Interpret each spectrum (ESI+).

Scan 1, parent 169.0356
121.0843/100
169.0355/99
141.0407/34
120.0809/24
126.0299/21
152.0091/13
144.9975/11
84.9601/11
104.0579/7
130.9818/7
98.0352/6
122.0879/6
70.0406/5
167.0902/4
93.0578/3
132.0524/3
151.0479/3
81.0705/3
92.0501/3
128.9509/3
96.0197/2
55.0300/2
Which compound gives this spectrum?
Best ion formula, uncertain: C5H5N4O3+. Retention 0.5 min.

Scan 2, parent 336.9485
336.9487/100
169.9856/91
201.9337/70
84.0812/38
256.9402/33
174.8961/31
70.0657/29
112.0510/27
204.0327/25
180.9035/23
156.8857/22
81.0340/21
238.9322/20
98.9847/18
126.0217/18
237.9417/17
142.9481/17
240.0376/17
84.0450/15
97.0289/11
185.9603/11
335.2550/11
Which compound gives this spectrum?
Neutral losses: C6H10O5 to 174.8961, C6H12O6 to 156.8857. Fragments with one fitting formula: 112.0510 C4H6N3O+, 97.0289 C5H5O2+, 84.0812 C5H10N+, 84.0450 C4H6NO+, 81.0340 C5H5O+, 70.0657 C4H8N+. Often a marker: 84.0812 (lysine or pipecolate immonium), 84.0450 (glutamate or glutamine fragment), 70.0657 (proline immonium); isomers are possible. No formula scored well. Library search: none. Retention 0.6 min.

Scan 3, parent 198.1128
179.9907/100
198.1128/94 <precursor>
139.0155/79
176.9731/76
86.0969/70
156.9747/69
81.0704/66 <C6H9+ (loss of C4H7NO3)>
95.0859/61 <C7H11+ (loss of C3H5NO3)>
95.0607/58
70.0658/54
74.0970/50
55.0550/47 <C4H7+ (loss of C6H9NO3)>
93.0703/45 <C7H9+ (loss of C3H7NO3)>
67.0549/45 <C5H7+ (loss of C5H9NO3)>
174.9848/44
69.0705/39 <C5H9+ (loss of C5H7NO3)>
57.0707/38 <C4H9+ (loss of C6H7NO3)>
83.0860/37 <C6H11+ (loss of C4H5NO3)>
79.0548/35 <C6H7+ (loss of C4H9NO3)>
107.0858/33 <C8H11+ (loss of C2H5NO3)>
100.0762/33
85.0288/33 <C4H5O2+ (loss of C6H11NO)>
Identity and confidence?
Composition C10H16NO3+; not identified further. A better scan would help confirm this. Retention 0.6 min.

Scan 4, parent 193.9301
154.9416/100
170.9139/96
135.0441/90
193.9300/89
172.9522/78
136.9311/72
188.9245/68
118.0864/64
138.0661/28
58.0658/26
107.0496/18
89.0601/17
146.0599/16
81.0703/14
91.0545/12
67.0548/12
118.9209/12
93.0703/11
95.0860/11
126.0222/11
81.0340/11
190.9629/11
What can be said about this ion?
Reads as iron adduct ion (FeC3H5NO3Cl+). A better scan would help confirm this. Retention 0.6 min.

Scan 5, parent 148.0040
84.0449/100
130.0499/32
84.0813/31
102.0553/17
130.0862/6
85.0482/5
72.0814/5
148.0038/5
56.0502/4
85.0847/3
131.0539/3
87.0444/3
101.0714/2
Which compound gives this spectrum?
Best ion formula, uncertain: C2H7NNaO3S+. The call may need more than this one scan. Some main peaks are unassigned, so the spectrum may be mixed. Retention 0.6 min.

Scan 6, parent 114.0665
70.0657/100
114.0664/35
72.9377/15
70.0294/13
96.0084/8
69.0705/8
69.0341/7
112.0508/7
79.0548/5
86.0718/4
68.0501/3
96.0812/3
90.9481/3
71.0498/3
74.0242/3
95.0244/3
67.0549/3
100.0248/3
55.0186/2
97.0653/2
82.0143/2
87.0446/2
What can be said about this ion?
Best ion formula, uncertain: C4H8N3O+. Retention 0.6 min.

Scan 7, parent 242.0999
242.0997/100 <precursor>
112.0508/43
58.0658/29 <C3H8N+ (loss of C6H9NaO5)>
98.9846/26
84.0813/18 <C5H10N+ (loss of C4H7NaO5)>
128.0707/13 <C6H10NO2+ (loss of C3H7NaO3)>
196.0966/11
240.1013/10
70.0657/10 <C4H8N+ (loss of C5H9NaO5)>
109.0285/9 <C6H5O2+ (loss of C3H12NNaO3)>
104.1074/7 <C5H14NO+ (loss of C4H3NaO4)>
128.1069/7 <C7H14NO+ (loss of C2H3NaO4)>
82.0657/7 <C5H8N+ (loss of C4H9NaO5)>
85.0288/5 <C4H5O2+ (loss of C5H12NNaO3)>
224.0887/5
127.0390/5 <C6H7O3+ (loss of C3H10NNaO2)>
69.0340/5 <C4H5O+ (loss of C5H12NNaO4)>
145.0969/5
142.9478/5
153.0520/5 <C6H10NaO3+ (loss of C3H7NO2)>
55.0550/4 <C4H7+ (loss of C5H10NNaO5)>
81.0704/4 <C6H9+ (loss of C3H8NNaO5)>
Best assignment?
Best ion formula, uncertain: C9H17NNaO5+. A better scan would help confirm this. Retention 0.6 min.

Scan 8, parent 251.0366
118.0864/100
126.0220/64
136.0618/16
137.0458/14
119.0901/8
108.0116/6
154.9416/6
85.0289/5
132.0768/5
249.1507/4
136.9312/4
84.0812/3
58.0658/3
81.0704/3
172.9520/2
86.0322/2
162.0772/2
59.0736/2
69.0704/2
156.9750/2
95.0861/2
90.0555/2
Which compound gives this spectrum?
Best ion formula, uncertain: C4H15N2O6S2+. This ion alone may not settle the call. Some main peaks are unassigned, so the spectrum may be mixed. Retention 0.6 min.

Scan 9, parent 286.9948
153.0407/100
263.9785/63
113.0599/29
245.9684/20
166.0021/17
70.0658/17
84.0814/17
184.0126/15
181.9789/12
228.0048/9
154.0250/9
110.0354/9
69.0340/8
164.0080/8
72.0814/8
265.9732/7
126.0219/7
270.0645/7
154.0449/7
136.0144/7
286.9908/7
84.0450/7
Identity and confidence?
Fragments with one fitting formula: 110.0354 C4H4N3O+, 84.0814 C5H10N+, 84.0450 C4H6NO+, 72.0814 C4H10N+, 70.0658 C4H8N+, 69.0340 C4H5O+. Often a marker: 84.0814 (lysine or pipecolate immonium), 70.0658 (proline immonium); isomers are possible. No formula scored well. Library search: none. Retention 0.6 min.

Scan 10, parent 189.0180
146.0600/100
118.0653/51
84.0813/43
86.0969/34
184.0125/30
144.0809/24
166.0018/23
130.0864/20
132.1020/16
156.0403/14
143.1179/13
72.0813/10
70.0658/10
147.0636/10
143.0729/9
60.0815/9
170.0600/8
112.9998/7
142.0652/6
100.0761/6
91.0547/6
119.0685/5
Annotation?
No formula scored well. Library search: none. Retention 0.6 min.

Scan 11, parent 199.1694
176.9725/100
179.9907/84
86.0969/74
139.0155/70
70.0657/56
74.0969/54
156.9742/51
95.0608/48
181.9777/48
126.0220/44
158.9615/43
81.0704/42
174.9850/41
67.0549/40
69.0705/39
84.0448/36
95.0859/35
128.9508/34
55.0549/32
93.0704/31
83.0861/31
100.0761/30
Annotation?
Fragments with one fitting formula: 95.0859 C7H11+, 83.0861 C6H11+, 81.0704 C6H9+, 69.0705 C5H9+, 67.0549 C5H7+, 55.0549 C4H7+. No formula scored well. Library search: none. Retention 0.6 min.

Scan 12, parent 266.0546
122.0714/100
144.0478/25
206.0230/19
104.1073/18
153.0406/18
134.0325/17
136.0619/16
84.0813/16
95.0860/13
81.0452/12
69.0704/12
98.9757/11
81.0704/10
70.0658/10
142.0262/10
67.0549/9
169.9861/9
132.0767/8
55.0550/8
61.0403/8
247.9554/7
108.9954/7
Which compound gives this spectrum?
Fragments with one fitting formula: 122.0714 C6H8N3+, 84.0813 C5H10N+, 81.0452 C4H5N2+, 70.0658 C4H8N+, 55.0550 C4H7+. Often a marker: 84.0813 (lysine or pipecolate immonium); isomers are possible. No formula scored well. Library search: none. Retention 0.6 min.

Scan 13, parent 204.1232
85.0289/100 <C4H5O2+ (loss of C5H13NO2)>
204.1230/36 <precursor>
112.1123/32 <C7H14N+ (loss of C2H4O4)>
188.0706/31
129.1387/27
146.0600/23
60.0815/13 <C3H10N+ (loss of C6H8O4)>
84.0812/11 <C5H10N+ (loss of C4H8O4)>
145.0495/9 <C6H9O4+ (loss of C3H9N)>
118.0653/7 <C8H8N+ (loss of CH10O4)>
58.0658/5 <C3H8N+ (loss of C6H10O4)>
86.0321/4
144.0808/4
179.9906/4
144.1017/4
70.0657/3
156.9745/3
159.0917/3
113.1157/3
72.0814/3
181.9781/3
170.0595/2
Identity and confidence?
Best ion formula, uncertain: C9H18NO4+. Retention 0.6 min.

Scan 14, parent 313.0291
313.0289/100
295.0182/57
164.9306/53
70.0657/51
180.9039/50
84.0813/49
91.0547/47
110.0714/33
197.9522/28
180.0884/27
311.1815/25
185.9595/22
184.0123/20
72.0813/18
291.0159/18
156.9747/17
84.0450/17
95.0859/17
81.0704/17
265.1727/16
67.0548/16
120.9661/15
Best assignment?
Fragments with one fitting formula: 110.0714 C5H8N3+, 95.0859 C7H11+, 91.0547 C7H7+, 84.0813 C5H10N+, 84.0450 C4H6NO+, 81.0704 C6H9+, 72.0813 C4H10N+, 70.0657 C4H8N+, 67.0548 C5H7+. Often a marker: 110.0714 (histidine immonium), 91.0547 (benzyl or tropylium), 84.0813 (lysine or pipecolate immonium); isomers are possible. No formula scored well. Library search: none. Retention 0.6 min.

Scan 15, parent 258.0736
104.1073/100 <C5H14NO+ (loss of C4H3KO4)>
86.0969/24 <C5H12N+ (loss of C4H5KO5)>
124.9999/23 <C4H6KO2+ (loss of C5H11NO3)>
236.9407/13
184.0733/10 <C7H15KNO2+ (loss of C2H2O3)>
88.0397/8 <C3H6NO2+ (loss of C6H11KO3)>
98.9845/8 <C2H4KO2+ (loss of C7H13NO3)>
256.2631/8
132.1021/7 <C6H14NO2+ (loss of C3H3KO3)>
60.0815/7 <C3H10N+ (loss of C6H7KO5)>
258.0741/6 <precursor>
134.0448/6 <C4H8NO4+ (loss of C5H9KO)>
240.0538/5
105.1106/5
84.0813/4 <C5H10N+ (loss of C4H7KO5)>
70.0658/4
254.9512/4
74.0243/3
128.0705/3
218.9305/3
126.0221/2
173.0203/2
What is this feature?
[M+K]+ of C9H17NO5, probably pantothenic acid, CC(C)(CO)C(O)C(=O)NCCC(=O)O. This ion alone may not settle the call. Retention 0.6 min.

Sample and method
Organism or sample type: Mus musculus
Instrument: Q Exactive
Preparation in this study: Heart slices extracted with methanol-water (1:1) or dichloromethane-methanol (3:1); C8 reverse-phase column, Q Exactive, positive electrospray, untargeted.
Latitude and longitude as deposited: 35.19 N, 97.44 W
Material: heart slices
Method: C8 column, positive mode, Q Exactive
Extract: methanol-water (1:1)
Data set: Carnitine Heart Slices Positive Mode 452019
